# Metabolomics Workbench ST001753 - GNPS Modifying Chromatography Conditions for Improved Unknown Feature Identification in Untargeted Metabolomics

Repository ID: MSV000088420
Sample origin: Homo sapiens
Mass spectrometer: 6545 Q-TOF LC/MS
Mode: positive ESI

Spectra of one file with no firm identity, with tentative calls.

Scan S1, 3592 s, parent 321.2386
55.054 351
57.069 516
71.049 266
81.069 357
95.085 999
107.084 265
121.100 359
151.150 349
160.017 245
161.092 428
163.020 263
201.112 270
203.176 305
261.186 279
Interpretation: Small ions: 95.085 C7H11+, 81.069 C6H9+, 57.069 C4H9+, 55.054 C4H7+. Formula: undetermined. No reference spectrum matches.

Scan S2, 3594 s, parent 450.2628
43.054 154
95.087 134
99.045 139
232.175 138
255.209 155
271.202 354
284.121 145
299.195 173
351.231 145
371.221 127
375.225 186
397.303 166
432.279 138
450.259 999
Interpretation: Small ions: 95.087 C7H11+, 43.054 C3H7+. Formula: undetermined. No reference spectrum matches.

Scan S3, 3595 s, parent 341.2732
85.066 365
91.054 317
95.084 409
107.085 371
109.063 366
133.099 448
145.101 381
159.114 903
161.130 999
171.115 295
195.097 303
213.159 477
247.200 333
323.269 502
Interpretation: Small ions: 85.066 C5H9O+. Formula: undetermined. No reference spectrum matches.

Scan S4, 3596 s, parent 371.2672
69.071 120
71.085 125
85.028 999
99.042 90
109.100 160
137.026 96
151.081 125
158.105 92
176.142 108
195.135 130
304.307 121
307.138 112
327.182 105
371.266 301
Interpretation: Small ions: 85.028 C4H5O2+, 71.085 C5H11+. Formula: undetermined. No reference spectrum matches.

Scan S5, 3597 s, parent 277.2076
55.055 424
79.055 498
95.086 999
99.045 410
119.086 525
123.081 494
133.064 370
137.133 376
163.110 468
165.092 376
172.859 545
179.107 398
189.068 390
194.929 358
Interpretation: Formula: undetermined. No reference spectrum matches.

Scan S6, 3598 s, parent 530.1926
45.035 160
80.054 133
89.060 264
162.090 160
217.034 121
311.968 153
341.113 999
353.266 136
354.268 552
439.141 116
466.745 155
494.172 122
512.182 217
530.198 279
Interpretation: Precursor loses H2O to 512.182, 2 H2O to 494.172. Small ions: 89.060 C4H9O2+. Possible markers: 89.060 (polyethylene glycol unit). Formula: undetermined. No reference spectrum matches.

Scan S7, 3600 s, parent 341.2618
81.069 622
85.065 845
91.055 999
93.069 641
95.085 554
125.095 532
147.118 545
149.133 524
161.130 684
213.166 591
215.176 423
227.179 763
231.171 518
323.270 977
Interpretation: Small ions: 149.133 C11H17+, 147.118 C11H15+, 95.085 C7H11+, 93.069 C7H9+, 91.055 C7H7+. Possible markers: 91.055 (benzyl or tropylium). Formula: undetermined. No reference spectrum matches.

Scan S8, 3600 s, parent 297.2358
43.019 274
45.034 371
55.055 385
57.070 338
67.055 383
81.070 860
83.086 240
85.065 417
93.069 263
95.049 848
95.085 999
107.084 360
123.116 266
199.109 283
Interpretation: Small ions: 123.116 C9H15+, 95.085 C7H11+, 83.086 C6H11+, 81.070 C6H9+, 67.055 C5H7+, 57.070 C4H9+, 55.055 C4H7+, 45.034 C2H5O+, 43.019 C2H3O+. Formula: undetermined. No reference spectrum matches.

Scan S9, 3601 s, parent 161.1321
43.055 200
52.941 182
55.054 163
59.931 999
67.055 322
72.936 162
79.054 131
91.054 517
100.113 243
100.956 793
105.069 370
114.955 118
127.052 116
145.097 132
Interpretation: Tentative composition C12H17+. Some main peaks are unassigned, so the spectrum may be mixed.

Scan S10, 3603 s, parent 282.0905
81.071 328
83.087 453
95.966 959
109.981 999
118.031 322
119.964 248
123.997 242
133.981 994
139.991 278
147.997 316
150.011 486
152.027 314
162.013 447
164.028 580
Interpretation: Ranked ion formulas (unconfirmed): C12H16N3O3S+ (score 0.88, explains 82%). Top candidate: [M+H]+ of C12H15N3O3S. Under C12H16N3O3S+: peaks explained: 164.028 C7H6N3S+, 152.027 C6H6N3S+, 150.011 C6H4N3S+, 139.991 C4H2N3OS+, 118.031 C4H8NOS+, 109.981 C3N3S+, 83.087 C6H11+, 81.071 C6H9+. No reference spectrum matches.

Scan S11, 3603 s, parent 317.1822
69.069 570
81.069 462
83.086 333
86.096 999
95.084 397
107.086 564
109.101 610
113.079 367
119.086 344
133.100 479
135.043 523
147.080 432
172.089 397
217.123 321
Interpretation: Small ions: 119.086 C9H11+, 109.101 C8H13+, 107.086 C8H11+, 86.096 C5H12N+, 83.086 C6H11+, 69.069 C5H9+. Possible markers: 86.096 (leucine or isoleucine immonium). Formula: undetermined. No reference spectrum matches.

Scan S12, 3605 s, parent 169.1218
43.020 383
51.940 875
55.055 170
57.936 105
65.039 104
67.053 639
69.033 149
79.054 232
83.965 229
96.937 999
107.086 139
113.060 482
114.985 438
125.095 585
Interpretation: Tentative composition C10H17O2+. Some main peaks are unassigned, so the spectrum may be mixed.

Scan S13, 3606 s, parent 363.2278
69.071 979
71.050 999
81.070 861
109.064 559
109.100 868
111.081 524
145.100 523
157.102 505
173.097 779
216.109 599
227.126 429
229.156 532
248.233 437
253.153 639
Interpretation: Ranked ion formulas (unconfirmed): C20H31N2O4+ (score 0.50, explains 79%). Top candidate: [M+H]+ of C20H30N2O4. Under C20H31N2O4+: assigned ions: 253.153 C13H21N2O3+, 229.156 C11H21N2O3+, 227.126 C12H19O4+, 173.097 C12H13O+, 157.102 C12H13+, 145.100 C11H13+, 111.081 C7H11O+, 109.100 C8H13+, 109.064 C7H9O+, 81.070 C6H9+, 71.050 C4H7O+, 69.071 C5H9+. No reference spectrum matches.

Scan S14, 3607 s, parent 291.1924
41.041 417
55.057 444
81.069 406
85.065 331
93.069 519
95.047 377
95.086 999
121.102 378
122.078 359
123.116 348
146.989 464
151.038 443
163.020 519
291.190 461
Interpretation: Small ions: 121.102 C9H13+, 95.086 C7H11+, 81.069 C6H9+. Formula: undetermined. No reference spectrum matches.

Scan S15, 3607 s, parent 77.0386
44.050 113
50.016 52
51.024 999 C4H3+
Interpretation: Ion formula C6H5+; adduct and structure open. Confidence 0.92.

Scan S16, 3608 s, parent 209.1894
43.018 258 C2H3O+
43.055 513 C3H7+
55.054 349 C4H7+
69.070 309 C5H9+
83.086 852 C6H11+
85.066 304
93.070 610 C7H9+
97.063 999
121.102 257 C9H13+
135.114 295
136.988 361
167.143 293 C11H19O+
179.019 356
209.189 655 precursor
Interpretation: Ion formula C14H25O+; adduct and structure open. Confidence 0.95.

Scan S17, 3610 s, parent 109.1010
41.040 424
43.055 262 C3H7+
46.988 301
54.987 206
55.021 255
55.054 313 C4H7+
65.038 204 C5H5+
67.055 999 C5H7+
77.001 229
79.055 899 C6H7+
80.064 103
81.070 133 C6H9+
91.056 226
92.050 375
Interpretation: Tentative composition C8H13+. The call may need more than this one scan. Confidence 0.83.

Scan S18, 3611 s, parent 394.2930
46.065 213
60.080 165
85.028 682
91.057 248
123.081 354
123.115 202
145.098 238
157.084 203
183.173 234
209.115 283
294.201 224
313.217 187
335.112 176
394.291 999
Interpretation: Small ions: 123.081 C8H11O+, 85.028 C4H5O2+, 60.080 C3H10N+, 46.065 C2H8N+. Possible markers: 85.028 (the acylcarnitine marker). Formula: undetermined. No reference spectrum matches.

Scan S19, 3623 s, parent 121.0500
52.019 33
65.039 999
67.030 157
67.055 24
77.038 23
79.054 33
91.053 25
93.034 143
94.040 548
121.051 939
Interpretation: Tentative composition C5H5N4+. The call may need more than this one scan.

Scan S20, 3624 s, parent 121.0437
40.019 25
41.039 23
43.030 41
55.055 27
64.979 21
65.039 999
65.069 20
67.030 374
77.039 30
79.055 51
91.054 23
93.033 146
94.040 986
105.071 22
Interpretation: Formula: undetermined. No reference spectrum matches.

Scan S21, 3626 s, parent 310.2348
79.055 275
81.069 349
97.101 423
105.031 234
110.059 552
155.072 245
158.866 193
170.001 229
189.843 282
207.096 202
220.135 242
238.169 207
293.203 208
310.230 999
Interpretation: Small ions: 97.101 C7H13+, 81.069 C6H9+. Formula: undetermined. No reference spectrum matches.

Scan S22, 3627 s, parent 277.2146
43.055 292 C3H7+
55.054 477 C4H7+
57.071 848 C4H9+
67.054 378 C5H7+
79.054 288 C6H7+
81.070 440 C6H9+
93.069 435 C7H9+
95.085 420 C7H11+
107.086 355 C8H11+
111.080 220 C7H11O+
135.118 278
147.043 999
165.053 632
277.215 471 precursor
Interpretation: Tentative composition C18H29O2+. Confidence 0.54.

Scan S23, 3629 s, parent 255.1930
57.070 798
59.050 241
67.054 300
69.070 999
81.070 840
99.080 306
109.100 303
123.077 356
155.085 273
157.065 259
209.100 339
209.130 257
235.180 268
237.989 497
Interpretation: Small ions: 59.050 C3H7O+, 57.070 C4H9+. Formula: undetermined. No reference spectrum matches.

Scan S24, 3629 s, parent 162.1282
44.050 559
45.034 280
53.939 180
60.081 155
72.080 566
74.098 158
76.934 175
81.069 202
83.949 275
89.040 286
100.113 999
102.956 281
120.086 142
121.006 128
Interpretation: Tentative composition C11H16N+.

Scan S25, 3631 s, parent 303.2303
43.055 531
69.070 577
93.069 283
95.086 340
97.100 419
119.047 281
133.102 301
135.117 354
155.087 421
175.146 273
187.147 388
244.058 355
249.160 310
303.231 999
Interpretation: Tentative composition C20H31O2+.

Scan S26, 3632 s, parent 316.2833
43.054 57 C3H7+
62.060 102 C2H8NO+
81.071 39
83.048 37
95.084 48 C7H11+
109.100 55 C8H13+
143.082 38
149.066 40
161.095 45
185.094 39
242.199 37
256.263 999 C16H34NO+
281.241 37
316.281 187 precursor
Interpretation: Tentative composition C18H38NO3+. Confidence 0.78.

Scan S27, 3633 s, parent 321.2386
43.054 288 C3H7+
69.070 241 C5H9+
79.056 267
81.069 397 C6H9+
93.070 999 C7H9+
95.085 343 C7H11+
135.114 421
167.070 232
175.148 320 C13H19+
186.134 218
205.087 291
222.062 215
245.081 424
321.240 242 precursor
Interpretation: Tentative composition C18H34NaO3+. Another ion of the same compound would help confirm this. Confidence 0.72.

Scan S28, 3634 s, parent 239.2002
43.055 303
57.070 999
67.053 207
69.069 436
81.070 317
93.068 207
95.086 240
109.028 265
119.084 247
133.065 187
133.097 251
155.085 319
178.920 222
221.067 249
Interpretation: Small ions: 95.086 C7H11+, 81.070 C6H9+, 69.069 C5H9+, 57.070 C4H9+, 43.055 C3H7+. Formula: undetermined. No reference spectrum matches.

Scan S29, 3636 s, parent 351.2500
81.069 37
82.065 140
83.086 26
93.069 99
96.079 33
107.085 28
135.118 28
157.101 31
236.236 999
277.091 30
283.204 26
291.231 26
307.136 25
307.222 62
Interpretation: Small ions: 93.069 C7H9+, 82.065 C5H8N+. Formula: undetermined. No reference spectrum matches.
